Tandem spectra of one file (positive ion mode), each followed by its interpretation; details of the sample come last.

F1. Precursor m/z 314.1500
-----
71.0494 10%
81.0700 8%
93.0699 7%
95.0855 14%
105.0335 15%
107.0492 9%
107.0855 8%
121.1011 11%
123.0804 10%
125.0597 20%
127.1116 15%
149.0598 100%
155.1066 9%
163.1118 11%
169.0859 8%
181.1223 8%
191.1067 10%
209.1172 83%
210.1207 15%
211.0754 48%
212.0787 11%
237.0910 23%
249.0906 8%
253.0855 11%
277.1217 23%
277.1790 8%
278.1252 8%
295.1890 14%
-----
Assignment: Tentative formulas, best first: C17H20N3O3+ (88% of fragment height). If right, neutral C17H19N3O3, [M+H]+. Assuming C17H20N3O3+: main product ions: 253.0855 C16H13O3+, 237.0910 C16H13O2+, 211.0754 C14H11O2+, 209.1172 C12H17O3+, 191.1067 C12H15O2+, 181.1223 C11H17O2+, 169.0859 C9H13O3+, 163.1118 C11H15O+, 155.1066 C9H15O2+, 149.0598 C9H9O2+, 127.1116 C8H15O+, 125.0597 C7H9O2+, 107.0855 C8H11+, 107.0492 C7H7O+, 105.0335 C7H5O+, 95.0855 C7H11+, 93.0699 C7H9+, 81.0700 C6H9+, 71.0494 C4H7O+. Observed at 2.7 min.

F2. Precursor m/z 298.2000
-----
71.0494 36% (C4H7O+)
81.0700 31% (C6H9+)
93.0699 26% (C7H9+)
95.0492 24% (C6H7O+)
95.0855 30% (C7H11+)
97.0648 19% (C6H9O+)
99.0441 21% (C5H7O2+ loss of C11H21NO2)
99.0805 21% (C6H11O+ loss of C10H17NO3)
107.0855 26% (C8H11+ loss of C8H17NO4)
109.0649 36% (C7H9O+ loss of C9H19NO3)
109.1011 20% (C8H13+ loss of C8H15NO4)
111.0805 39% (C7H11O+ loss of C9H17NO3)
123.0804 35%
125.0962 25%
127.1117 30% (C8H15O+ loss of C8H13NO3)
133.0649 22% (C9H9O+ loss of C7H19NO3)
133.1011 19% (C10H13+ loss of C6H15NO4)
147.1170 24% (C11H15+ loss of C5H13NO4)
153.0911 23% (C9H13O2+ loss of C7H15NO2)
155.1068 25% (C9H15O2+ loss of C7H13NO2)
175.1114 19%
181.0860 33% (C10H13O3+ loss of C6H15NO)
193.0643 23%
229.0747 29%
245.1537 30% (C16H21O2+ loss of 2 H2O + NH3)
247.0852 42%
263.1638 100% (C16H23O3+ loss of H2O + NH3)
298.2007 47% (C16H28NO4+ precursor)
-----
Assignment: Ion formula probably C16H28NO4+. Confidence 0.80. Observed at 2.8 min.

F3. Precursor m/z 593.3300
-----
59.0496 20% (C3H7O+)
71.0495 11% (C4H7O+)
81.0701 13% (C6H9+)
83.0492 13% (C5H7O+)
83.0858 10% (C6H11+)
89.0598 26%
93.0699 20% (C7H9+)
95.0490 12% (C6H7O+)
95.0856 12% (C7H11+)
97.0647 10% (C6H9O+)
99.0440 19% (C5H7O2+)
99.0806 13% (C6H11O+)
107.0856 15% (C8H11+)
109.0650 18% (C7H9O+)
109.1015 11% (C8H13+)
111.0805 10% (C7H11O+)
121.1012 14%
123.0805 13%
125.0962 28%
133.0860 11%
133.1011 11% (C10H13+)
135.0808 13% (C9H11O+)
143.1068 12% (C8H15O2+)
149.0962 14% (C10H13O+)
153.0909 12% (C9H13O2+)
165.0905 11% (C10H13O2+)
175.1115 12% (C12H15O+)
593.3309 100% (C33H45N4O6+ precursor)
-----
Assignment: Ion C33H45N4O6+, likely [M+H]+ of C33H44N4O6; structure open. Likely class: Tetrapyrroles and derivatives. This scan alone may not settle the call. Confidence 0.82. Observed at 2.8 min.
Candidates for C33H44N4O6 [M+H]+, with the chance of each: Urobilinogen, CCC1=C(C)C(Cc2[nH]c(Cc3[nH]c(CC4NC(=O)C(C)=C4CC)c(C)c3CCC(=O)O)c(CCC(=O)O)c2C)NC1=O (0.43); CCC=C(C)C(CC1=NC(=Cc2[nH]c(CC3NC(=O)C(C)=C3CC)c(C)c2CCC(=O)O)C(CCC(=O)O)=C1C)NC=O (0.07); CCC1=C(C)C(Cc2[nH]c(Cc3[nH]c(CC4NC(=O)C(CC)=C4C)c(C)c3CCC(=O)O)c(CCC(=O)O)c2C)NC1=O (0.04); none of these (0.46)

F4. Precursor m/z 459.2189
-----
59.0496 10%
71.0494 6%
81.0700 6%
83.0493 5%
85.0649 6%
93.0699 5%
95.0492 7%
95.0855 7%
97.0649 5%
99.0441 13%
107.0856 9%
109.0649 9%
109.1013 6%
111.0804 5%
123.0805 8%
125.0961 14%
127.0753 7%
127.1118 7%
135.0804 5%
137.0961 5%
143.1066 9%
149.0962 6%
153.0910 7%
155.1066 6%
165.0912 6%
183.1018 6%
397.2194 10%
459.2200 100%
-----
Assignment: Low-mass fragments fit 149.0962 C10H13O+, 137.0961 C9H13O+, 127.1118 C8H15O+, 111.0804 C7H11O+, 109.1013 C8H13+, 109.0649 C7H9O+, 107.0856 C8H11+, 99.0441 C5H7O2+, 97.0649 C6H9O+, 95.0855 C7H11+, 95.0492 C6H7O+, 93.0699 C7H9+, 85.0649 C5H9O+, 83.0493 C5H7O+, 81.0700 C6H9+, 71.0494 C4H7O+, 59.0496 C3H7O+. Tentative formulas, best first: C17H35N2O12+ (100% of fragment height). Observed at 2.8 min.

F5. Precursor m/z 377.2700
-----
55.0548 25% (C4H7+)
59.0496 14% (C3H7O+)
67.0546 14% (C5H7+)
79.0544 22% (C6H7+)
81.0701 22% (C6H9+)
83.0857 21% (C6H11+)
85.0650 16% (C5H9O+)
93.0700 18% (C7H9+)
95.0856 23% (C7H11+)
97.1012 52% (C7H13+)
99.0441 18% (C5H7O2+)
107.0856 47% (C8H11+)
109.0648 19% (C7H9O+)
109.1012 18% (C8H13+)
119.0856 13% (C9H11+)
121.1013 17%
123.0805 17%
125.0961 100%
127.0754 13% (C7H11O2+)
127.1117 15% (C8H15O+)
133.1012 13% (C10H13+)
143.1067 27% (C8H15O2+)
147.1169 13% (C11H15+)
149.0961 15% (C10H13O+)
153.0912 19% (C9H13O2+)
155.1069 17% (C9H15O2+)
217.1434 59% (C11H21O4+ loss of C12H16)
359.2439 49%
-----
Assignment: Ion formula probably C23H37O4+. This scan alone may not settle the call. Confidence 0.88. Observed at 2.9 min.

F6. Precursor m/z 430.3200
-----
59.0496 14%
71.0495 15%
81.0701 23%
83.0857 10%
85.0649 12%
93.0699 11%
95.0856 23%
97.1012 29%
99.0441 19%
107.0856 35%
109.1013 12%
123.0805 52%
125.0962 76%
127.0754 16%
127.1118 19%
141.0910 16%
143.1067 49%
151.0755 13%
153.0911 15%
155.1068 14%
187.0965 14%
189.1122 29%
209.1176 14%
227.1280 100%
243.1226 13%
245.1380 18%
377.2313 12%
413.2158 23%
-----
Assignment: Low-mass fragments fit 155.1068 C9H15O2+, 143.1067 C8H15O2+, 127.1118 C8H15O+, 127.0754 C7H11O2+, 109.1013 C8H13+, 107.0856 C8H11+, 99.0441 C5H7O2+, 97.1012 C7H13+, 95.0856 C7H11+, 93.0699 C7H9+, 85.0649 C5H9O+, 83.0857 C6H11+, 81.0701 C6H9+, 71.0495 C4H7O+, 59.0496 C3H7O+. Observed at 2.9 min.

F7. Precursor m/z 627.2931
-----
71.0495 40% (C4H7O+)
81.0700 20% (C6H9+)
95.0492 19% (C6H7O+)
97.0649 23% (C6H9O+)
99.0440 23% (C5H7O2+)
107.0492 100% (C7H7O+)
107.0860 25% (C8H11+)
109.0650 23% (C7H9O+)
119.0857 20% (C9H11+)
123.0808 20%
125.0960 27%
131.0494 23% (C9H7O+)
131.0854 21% (C10H11+)
133.0646 31% (C9H9O+)
147.0442 19% (C9H7O2+)
147.0806 21% (C10H11O+)
211.0761 26% (C14H11O2+)
223.0755 19% (C15H11O2+)
251.1058 20% (C17H15O2+)
253.0854 20% (C16H13O3+)
267.1015 26% (C17H15O3+)
277.1217 78% (C19H17O2+)
278.1253 20%
293.1166 79% (C19H17O3+)
295.1319 51% (C19H19O3+)
311.1269 68% (C19H19O4+)
401.1744 29% (C26H25O4+)
573.2628 41% (C38H37O5+ loss of 3 H2O)
-----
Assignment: Ion formula probably C38H43O8+. This scan alone may not settle the call. Confidence 0.62. Observed at 3.0 min.

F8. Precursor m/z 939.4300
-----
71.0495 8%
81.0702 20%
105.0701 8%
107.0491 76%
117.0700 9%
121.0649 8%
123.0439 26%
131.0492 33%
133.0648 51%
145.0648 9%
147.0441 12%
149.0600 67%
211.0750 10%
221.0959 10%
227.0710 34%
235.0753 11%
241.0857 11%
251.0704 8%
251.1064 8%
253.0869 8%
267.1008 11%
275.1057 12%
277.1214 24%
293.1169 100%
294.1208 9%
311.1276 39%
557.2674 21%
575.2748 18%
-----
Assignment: Low-mass fragments fit 121.0649 C8H9O+, 117.0700 C9H9+, 107.0491 C7H7O+, 105.0701 C8H9+, 81.0702 C6H9+, 71.0495 C4H7O+. Observed at 3.2 min.

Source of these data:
Sample origin: Homo sapiens
Instrument: Q Exactive
Sample: time: day 3; extract: ethanol-water (9:1); material: arm skin swab; method: C18 reverse phase, positive ESI, Q Exactive
Tags: SEED, untargeted metabolomics, fecal
